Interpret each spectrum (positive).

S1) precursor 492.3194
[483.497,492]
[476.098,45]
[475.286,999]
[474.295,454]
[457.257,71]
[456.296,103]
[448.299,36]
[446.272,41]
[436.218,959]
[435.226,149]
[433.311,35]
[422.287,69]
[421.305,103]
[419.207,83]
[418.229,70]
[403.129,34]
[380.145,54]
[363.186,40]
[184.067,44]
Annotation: Ion formula probably C28H47NO4P+. Another ion of the same compound would help confirm this. Much of the strong signal is not assigned to this ion. Eluted at 1290 s.

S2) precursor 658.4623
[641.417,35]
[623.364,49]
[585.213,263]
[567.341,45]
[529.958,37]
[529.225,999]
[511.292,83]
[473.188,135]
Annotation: The ion is C39H64NO7+. This scan alone may not settle the call. Much of the strong signal is not assigned to this ion. Eluted at 1302 s.

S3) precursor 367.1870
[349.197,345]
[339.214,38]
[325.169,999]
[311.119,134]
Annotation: Ion formula probably C23H27O4+. This scan alone may not settle the call. Much of the strong signal is not assigned to this ion. Eluted at 1357 s.

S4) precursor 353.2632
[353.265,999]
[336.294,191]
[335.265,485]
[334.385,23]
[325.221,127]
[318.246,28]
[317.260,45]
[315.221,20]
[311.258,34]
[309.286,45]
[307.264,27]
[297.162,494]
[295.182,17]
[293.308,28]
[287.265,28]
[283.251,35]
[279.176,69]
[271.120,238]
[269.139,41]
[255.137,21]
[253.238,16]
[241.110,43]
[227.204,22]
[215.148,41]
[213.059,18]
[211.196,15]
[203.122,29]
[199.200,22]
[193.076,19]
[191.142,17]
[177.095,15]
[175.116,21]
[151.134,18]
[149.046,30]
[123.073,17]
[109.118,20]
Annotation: Ion formula probably C19H38NaO4+. Another ion of the same compound would help confirm this. Much of the strong signal is not assigned to this ion. Eluted at 1335 s.

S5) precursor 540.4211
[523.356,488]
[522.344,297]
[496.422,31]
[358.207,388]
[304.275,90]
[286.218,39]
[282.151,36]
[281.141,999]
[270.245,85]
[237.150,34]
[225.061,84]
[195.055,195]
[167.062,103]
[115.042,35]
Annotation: Ion formula probably C31H58NO6+. Eluted at 1299 s.

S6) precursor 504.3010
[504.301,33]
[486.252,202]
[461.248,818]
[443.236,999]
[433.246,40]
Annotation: Probably LPE 18:0, C23H48NO7P, as [M+Na]+. This scan alone may not settle the call. Eluted at 1325 s.

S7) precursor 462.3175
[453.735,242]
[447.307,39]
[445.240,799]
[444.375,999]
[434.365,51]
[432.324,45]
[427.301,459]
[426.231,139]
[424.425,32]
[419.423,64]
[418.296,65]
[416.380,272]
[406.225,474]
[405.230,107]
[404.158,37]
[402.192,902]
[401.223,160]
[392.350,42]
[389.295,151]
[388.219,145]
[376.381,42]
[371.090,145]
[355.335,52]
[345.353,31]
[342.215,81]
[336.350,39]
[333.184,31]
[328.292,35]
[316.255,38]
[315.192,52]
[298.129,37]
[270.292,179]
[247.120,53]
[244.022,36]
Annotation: Ion formula probably C27H44NO5+. Much of the strong signal is not assigned to this ion. Eluted at 1292 s.

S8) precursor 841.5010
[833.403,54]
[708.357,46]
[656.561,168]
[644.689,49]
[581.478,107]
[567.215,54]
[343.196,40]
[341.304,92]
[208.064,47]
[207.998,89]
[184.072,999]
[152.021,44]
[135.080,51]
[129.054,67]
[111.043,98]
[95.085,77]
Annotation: Small ions: 135.080 C9H11O+, 129.054 C6H9O3+, 95.085 C7H11+. Eluted at 1293 s.

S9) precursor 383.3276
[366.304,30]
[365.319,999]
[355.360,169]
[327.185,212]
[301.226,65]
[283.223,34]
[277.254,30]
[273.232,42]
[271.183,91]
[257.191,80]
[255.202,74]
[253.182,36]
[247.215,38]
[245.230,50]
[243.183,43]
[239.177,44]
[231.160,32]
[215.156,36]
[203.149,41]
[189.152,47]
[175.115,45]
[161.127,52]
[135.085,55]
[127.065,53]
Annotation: C27H43O+; most likely C27H42O as [M+H]+. No structure assigned. Eluted at 1303 s.
Peak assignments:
239.177 C18H23+
365.319 C27H41+ (H2O lost)
Chance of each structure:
7-dehydrodesmosterol, CC(C)=CCCC(C)C1CCC2C3=CC=C4CC(O)CCC4(C)C3CCC21C as [M+H]+, p=0.34
cholesta-5,7-dien-3beta,25-diol, CC(CCCC(C)(C)O)C1CCC2C3=CC=C4CC(O)CCC4(C)C3CCC21C as [M+H-H2O]+, p=0.12
CC(C)CCCC(C)C1CCC2C3=CC=C4CC(O)CCC4(C)C3=CCC21C as [M+H]+, p=0.09
something else, p=0.45

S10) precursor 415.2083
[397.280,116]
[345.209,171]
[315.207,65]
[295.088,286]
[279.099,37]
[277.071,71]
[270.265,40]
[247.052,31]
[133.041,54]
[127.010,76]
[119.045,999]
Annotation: Ion formula probably C24H31O6+. This scan alone may not settle the call. Much of the strong signal is not assigned to this ion. Eluted at 1360 s.

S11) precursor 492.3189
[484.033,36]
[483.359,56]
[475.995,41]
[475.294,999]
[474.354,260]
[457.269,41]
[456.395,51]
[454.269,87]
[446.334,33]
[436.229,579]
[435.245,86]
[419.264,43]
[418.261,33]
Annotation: Ion formula probably C28H47NO4P+. Another ion of the same compound would help confirm this. Eluted at 1355 s.
Peak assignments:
475.294 C28H44O4P+ (NH3 lost)

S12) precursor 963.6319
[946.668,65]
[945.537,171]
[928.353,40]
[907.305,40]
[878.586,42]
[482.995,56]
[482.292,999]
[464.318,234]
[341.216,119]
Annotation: Tentatively the lipid LPE 18:0 (C23H48NO7P, [2M+H]+). Another ion of the same compound would help confirm this. Eluted at 1330 s.
Peak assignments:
341.216 C14H34N2O5P+

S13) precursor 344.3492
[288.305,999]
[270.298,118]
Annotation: Ion formula probably C21H46NO2+. This scan alone may not settle the call. Eluted at 1315 s.

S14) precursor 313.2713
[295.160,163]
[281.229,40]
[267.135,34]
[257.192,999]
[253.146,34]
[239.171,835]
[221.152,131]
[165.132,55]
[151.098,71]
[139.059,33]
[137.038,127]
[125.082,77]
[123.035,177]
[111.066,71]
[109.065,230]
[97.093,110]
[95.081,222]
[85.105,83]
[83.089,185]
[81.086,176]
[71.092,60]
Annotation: The ion is C19H37O3+. This scan alone may not settle the call. Much of the strong signal is not assigned to this ion. Eluted at 1311 s.

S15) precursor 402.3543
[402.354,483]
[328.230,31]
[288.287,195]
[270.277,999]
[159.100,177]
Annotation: Ion formula probably C23H48NO4+. Eluted at 1310 s.
Peak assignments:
159.100 C8H15O3+
270.277 C17H36NO+
288.287 C17H38NO2+
402.354 precursor

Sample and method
Sample origin: Homo sapiens
Instrument: LTQ Orbitrap Velos
Preparation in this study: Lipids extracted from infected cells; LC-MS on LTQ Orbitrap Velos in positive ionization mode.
This injection: method: lipidomics, positive ionization, LTQ Orbitrap Velos; material: cells; strain: 2B4; treatment: icSARS-CoV delta ORF6 mutant infection; dose: MOI 5; time: 48 h post-infection
Project: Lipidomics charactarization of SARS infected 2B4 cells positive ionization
Tags: proteomics
MassIVE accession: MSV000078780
